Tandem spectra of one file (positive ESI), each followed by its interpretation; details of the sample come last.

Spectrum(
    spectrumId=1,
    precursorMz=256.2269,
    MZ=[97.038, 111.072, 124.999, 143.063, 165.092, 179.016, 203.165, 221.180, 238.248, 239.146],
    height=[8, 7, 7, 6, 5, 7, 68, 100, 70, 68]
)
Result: Ion formula probably C15H30NO2+. Much of the strong signal is not assigned to this ion. Retention 4836 s. CE 35.

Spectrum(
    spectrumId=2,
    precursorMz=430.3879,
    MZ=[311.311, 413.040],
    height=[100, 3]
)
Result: Ion formula probably C25H52NO4+. A better scan would help confirm this. Much of the strong signal is not assigned to this ion. Retention 4837 s. CE 35.

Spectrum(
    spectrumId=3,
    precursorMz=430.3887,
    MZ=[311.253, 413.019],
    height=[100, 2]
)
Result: Ion formula probably C25H52NO4+. Much of the strong signal is not assigned to this ion. Retention 4841 s. CE 35.

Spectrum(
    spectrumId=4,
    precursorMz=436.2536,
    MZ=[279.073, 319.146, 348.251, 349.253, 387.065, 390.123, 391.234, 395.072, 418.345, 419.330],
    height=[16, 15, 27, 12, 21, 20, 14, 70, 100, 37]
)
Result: Precursor loses CH3NO to 391.234. Retention 4842 s. CE 35.

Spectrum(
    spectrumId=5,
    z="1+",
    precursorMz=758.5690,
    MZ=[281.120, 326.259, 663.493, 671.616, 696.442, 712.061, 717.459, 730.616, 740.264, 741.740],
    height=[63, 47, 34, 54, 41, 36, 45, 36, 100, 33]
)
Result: Ion formula probably C42H81NO8P+. Much of the strong signal is not assigned to this ion. Retention 4853 s. CE 35.

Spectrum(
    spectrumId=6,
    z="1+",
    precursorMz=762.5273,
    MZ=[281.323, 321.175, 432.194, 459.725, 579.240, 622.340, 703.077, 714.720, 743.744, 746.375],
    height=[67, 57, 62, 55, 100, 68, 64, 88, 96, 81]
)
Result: Ion formula probably C40H77NO10P+. Much of the strong signal is not assigned to this ion. Retention 4853 s. CE 35.

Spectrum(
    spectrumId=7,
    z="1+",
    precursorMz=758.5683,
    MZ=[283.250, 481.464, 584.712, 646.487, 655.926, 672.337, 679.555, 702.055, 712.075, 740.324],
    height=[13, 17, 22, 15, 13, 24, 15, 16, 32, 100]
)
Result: Ion formula probably C42H81NO8P+. Much of the strong signal is not assigned to this ion. Retention 4867 s. CE 35.

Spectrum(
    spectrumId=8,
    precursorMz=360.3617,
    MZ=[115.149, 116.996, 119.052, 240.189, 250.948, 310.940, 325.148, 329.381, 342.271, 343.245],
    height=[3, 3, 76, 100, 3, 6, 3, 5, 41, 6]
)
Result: Ion formula probably C25H46N+. Much of the strong signal is not assigned to this ion. The spectrum may be mixed. Retention 4875 s. CE 35.

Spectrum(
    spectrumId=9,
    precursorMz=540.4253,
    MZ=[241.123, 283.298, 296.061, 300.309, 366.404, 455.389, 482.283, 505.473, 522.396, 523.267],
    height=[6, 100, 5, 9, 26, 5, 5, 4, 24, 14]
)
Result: Ion formula probably C31H58NO6+. Retention 4884 s. CE 35.

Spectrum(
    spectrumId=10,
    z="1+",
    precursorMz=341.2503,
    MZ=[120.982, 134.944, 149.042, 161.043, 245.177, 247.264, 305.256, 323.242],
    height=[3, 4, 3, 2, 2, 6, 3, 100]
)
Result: Ranked ion formulas (unconfirmed): C20H37O2S+, score 0.16. Retention 4888 s. CE 35.

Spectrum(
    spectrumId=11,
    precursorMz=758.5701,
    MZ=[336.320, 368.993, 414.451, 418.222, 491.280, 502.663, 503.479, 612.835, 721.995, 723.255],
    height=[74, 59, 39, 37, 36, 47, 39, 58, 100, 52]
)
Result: Ion formula probably C42H81NO8P+. A better scan would help confirm this. Much of the strong signal is not assigned to this ion. Retention 4893 s. CE 35.

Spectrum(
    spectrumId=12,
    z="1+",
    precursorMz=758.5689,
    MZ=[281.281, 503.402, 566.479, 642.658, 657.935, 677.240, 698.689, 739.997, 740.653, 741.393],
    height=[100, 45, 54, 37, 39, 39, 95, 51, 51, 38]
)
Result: Ion formula probably C42H81NO8P+. Much of the strong signal is not assigned to this ion. Retention 4899 s. CE 35.

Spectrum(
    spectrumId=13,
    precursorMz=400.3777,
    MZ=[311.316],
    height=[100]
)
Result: Ion formula probably C24H50NO3+. A better scan would help confirm this. Retention 4924 s. CE 35.

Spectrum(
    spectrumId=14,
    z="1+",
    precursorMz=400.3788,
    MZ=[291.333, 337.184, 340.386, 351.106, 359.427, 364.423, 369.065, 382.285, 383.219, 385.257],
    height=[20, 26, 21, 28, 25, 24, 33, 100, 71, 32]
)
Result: Ion formula probably C24H50NO3+. A better scan would help confirm this. Much of the strong signal is not assigned to this ion. Retention 4926 s. CE 35.

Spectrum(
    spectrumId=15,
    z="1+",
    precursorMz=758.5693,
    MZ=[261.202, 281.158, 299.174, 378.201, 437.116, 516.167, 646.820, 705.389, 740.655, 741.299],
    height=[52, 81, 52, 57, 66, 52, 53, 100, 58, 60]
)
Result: Ion formula probably C42H81NO8P+. Much of the strong signal is not assigned to this ion. Retention 4933 s. CE 35.

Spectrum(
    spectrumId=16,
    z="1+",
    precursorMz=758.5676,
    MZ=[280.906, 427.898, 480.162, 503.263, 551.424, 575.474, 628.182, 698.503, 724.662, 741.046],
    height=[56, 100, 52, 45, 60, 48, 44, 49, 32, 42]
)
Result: Ion formula probably C42H81NO8P+. Much of the strong signal is not assigned to this ion. Retention 4935 s. CE 35.

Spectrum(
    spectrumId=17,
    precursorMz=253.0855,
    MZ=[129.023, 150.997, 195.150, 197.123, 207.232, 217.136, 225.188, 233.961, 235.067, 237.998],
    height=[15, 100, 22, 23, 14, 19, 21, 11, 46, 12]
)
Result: Ion formula probably C16H13O3+. This ion alone may not settle the call. Much of the strong signal is not assigned to this ion. Retention 4939 s. CE 35.

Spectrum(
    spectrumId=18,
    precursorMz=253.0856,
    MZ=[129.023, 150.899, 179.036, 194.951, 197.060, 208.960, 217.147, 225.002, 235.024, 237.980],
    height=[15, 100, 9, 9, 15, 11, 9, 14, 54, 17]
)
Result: Ion formula probably C16H13O3+. This ion alone may not settle the call. Much of the strong signal is not assigned to this ion. Retention 4943 s. CE 35.

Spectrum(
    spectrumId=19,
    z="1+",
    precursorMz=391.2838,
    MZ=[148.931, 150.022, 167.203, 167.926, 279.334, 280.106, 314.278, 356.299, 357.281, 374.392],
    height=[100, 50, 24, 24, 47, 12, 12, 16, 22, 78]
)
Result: Ion formula probably C24H39O4+. Much of the strong signal is not assigned to this ion. Retention 4949 s. CE 35.

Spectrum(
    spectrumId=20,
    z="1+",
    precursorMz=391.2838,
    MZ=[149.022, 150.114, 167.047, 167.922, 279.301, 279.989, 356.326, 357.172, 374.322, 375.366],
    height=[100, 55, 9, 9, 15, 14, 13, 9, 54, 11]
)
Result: Ion formula probably C24H39O4+. Much of the strong signal is not assigned to this ion. Retention 4986 s. CE 35.

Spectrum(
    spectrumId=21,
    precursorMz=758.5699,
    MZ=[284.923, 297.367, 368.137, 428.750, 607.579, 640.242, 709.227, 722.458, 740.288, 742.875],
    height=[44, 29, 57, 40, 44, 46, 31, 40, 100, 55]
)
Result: Ion formula probably C42H81NO8P+. Much of the strong signal is not assigned to this ion. Retention 4997 s. CE 35.

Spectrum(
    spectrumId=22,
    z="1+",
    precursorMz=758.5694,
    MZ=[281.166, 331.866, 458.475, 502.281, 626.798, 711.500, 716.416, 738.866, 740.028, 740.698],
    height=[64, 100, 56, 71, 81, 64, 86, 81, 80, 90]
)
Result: Ion formula probably C42H81NO8P+. Much of the strong signal is not assigned to this ion. Retention 5002 s. CE 35.

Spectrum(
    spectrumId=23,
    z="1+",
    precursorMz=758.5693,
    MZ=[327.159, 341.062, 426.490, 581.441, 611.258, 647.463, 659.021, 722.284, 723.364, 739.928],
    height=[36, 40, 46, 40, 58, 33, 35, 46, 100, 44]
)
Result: Ion formula probably C42H81NO8P+. Much of the strong signal is not assigned to this ion. Retention 5026 s. CE 35.

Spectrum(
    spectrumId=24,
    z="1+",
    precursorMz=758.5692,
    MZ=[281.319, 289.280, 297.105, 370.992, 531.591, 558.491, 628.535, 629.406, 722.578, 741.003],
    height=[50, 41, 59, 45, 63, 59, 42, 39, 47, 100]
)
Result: Ion formula probably C42H81NO8P+. Much of the strong signal is not assigned to this ion. Retention 5032 s. CE 35.

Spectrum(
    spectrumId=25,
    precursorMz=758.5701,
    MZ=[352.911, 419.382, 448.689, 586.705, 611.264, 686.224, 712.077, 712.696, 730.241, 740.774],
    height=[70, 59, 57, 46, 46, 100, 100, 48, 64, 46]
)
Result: Ion formula probably C42H81NO8P+. Much of the strong signal is not assigned to this ion. Retention 5058 s. CE 35.

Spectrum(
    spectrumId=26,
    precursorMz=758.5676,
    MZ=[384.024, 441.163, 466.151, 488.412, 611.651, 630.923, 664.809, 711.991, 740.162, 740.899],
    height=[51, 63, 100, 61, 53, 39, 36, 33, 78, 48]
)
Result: Ion formula probably C42H81NO8P+. A better scan would help confirm this. Much of the strong signal is not assigned to this ion. Retention 5091 s. CE 35.

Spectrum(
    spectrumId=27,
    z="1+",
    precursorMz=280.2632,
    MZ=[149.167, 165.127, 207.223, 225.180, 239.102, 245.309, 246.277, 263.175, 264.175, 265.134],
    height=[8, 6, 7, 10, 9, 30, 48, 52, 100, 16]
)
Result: Ion formula probably C18H34NO+. A better scan would help confirm this. Much of the strong signal is not assigned to this ion. Retention 5091 s. CE 35.

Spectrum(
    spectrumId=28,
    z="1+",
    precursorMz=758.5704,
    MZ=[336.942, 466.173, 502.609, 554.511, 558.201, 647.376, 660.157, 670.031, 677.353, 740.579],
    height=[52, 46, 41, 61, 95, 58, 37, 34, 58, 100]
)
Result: Ion formula probably C42H81NO8P+. Much of the strong signal is not assigned to this ion. Retention 5093 s. CE 35.

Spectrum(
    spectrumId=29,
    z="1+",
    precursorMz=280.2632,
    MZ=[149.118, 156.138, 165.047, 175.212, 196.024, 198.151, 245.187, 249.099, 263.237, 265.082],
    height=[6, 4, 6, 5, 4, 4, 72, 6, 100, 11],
    assignment=["", "C9H18NO+", "", "", "", "", "", "", "C18H31O+ (loss of NH3)", ""]
)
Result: Ion formula probably C18H34NO+. Confidence 0.85. Retention 5102 s. CE 35.

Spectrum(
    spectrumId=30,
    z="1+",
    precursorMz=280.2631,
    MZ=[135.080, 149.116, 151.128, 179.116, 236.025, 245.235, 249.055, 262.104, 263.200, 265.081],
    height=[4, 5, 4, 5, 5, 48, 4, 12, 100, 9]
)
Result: Ion formula probably C18H34NO+. A better scan would help confirm this. Much of the strong signal is not assigned to this ion. Retention 5104 s. CE 35.

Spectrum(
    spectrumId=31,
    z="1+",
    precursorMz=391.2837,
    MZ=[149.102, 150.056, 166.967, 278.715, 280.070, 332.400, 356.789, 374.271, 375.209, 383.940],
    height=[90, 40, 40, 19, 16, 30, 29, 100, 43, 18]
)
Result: Ion formula probably C24H39O4+. A better scan would help confirm this. Much of the strong signal is not assigned to this ion. Retention 5115 s. CE 35.

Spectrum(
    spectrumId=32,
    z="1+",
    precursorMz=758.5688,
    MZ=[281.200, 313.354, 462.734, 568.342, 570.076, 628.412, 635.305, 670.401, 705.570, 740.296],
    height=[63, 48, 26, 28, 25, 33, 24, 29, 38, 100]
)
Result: Ion formula probably C42H81NO8P+. Much of the strong signal is not assigned to this ion. Retention 5116 s. CE 35.

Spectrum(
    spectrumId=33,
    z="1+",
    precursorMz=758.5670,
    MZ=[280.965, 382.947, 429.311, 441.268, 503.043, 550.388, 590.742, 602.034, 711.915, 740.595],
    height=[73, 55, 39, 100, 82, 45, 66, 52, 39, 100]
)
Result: Ion formula probably C42H81NO8P+. A better scan would help confirm this. Much of the strong signal is not assigned to this ion. Retention 5117 s. CE 35.

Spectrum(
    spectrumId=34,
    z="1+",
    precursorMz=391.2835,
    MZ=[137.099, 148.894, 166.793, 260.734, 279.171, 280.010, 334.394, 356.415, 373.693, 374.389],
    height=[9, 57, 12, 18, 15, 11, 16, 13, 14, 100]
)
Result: Ion formula probably C24H39O4+. A better scan would help confirm this. Much of the strong signal is not assigned to this ion. Retention 5123 s. CE 35.

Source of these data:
MS platform: LTQ-FT (Thermo Fisher Scientific)
Sample: blank or medium control
Dataset: LC-MS analysis of parsley
Repository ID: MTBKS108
